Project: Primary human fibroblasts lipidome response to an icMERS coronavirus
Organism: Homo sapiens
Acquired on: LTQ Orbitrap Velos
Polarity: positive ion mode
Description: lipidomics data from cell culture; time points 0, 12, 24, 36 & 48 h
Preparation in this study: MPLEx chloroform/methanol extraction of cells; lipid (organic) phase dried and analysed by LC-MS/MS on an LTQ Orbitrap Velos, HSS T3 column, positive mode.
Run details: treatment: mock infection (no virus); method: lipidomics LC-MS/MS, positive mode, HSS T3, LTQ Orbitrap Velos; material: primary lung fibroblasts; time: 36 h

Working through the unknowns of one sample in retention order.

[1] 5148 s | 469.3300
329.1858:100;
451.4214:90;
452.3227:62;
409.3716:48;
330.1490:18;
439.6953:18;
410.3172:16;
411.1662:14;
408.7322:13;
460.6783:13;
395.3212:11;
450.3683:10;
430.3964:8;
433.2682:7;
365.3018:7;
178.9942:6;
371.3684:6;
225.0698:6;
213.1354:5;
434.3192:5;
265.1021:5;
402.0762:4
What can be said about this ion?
Best ion formula, uncertain: C28H46NaO4+. This ion alone may not settle the call.

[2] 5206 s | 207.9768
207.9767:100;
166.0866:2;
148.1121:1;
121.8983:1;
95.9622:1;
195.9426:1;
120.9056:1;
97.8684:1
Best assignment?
Likely inorganic or metal-containing ion.

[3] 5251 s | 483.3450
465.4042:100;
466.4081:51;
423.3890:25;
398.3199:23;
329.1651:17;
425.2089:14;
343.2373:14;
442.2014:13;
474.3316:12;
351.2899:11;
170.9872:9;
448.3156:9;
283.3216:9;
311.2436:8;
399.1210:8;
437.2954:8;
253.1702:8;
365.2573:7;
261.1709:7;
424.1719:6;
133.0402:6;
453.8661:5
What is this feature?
Best ion formula, uncertain: C29H48NaO4+. This ion alone may not settle the call. Much of the strong signal is not assigned to this ion.
